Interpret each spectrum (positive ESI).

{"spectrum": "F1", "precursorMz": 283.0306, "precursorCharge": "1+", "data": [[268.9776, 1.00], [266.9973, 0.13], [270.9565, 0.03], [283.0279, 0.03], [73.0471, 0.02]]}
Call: Likely inorganic or metal-containing ion. (p = 0.80). Eluted at 14.6 min.

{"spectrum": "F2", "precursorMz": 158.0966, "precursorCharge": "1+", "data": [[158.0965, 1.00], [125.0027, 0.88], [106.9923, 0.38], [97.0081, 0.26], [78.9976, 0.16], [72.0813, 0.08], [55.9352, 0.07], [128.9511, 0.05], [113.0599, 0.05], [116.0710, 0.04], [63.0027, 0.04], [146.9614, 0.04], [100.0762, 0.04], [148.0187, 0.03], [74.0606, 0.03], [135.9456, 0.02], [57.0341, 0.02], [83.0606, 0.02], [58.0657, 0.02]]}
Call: The ion is C11H12N+. This scan alone may not settle the call. Some main peaks are unassigned, so the spectrum may be mixed. Eluted at 14.6 min.

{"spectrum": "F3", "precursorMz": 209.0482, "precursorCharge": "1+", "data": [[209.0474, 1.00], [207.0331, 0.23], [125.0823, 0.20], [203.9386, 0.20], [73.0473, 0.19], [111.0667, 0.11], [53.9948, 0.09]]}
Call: Likely metal adduct ion. This scan alone may not settle the call. (p = 0.95). Eluted at 14.6 min.

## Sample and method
MS platform: Q Exactive HF
Preparation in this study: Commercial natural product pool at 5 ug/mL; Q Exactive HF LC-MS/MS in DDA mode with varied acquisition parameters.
Method: DDA, isolation window setting 1
Material: commercial natural products pool
Dose: 5 ug/mL
Project: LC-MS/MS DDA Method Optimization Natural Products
Tags: Natural compounds, Parameters, DDA
MassIVE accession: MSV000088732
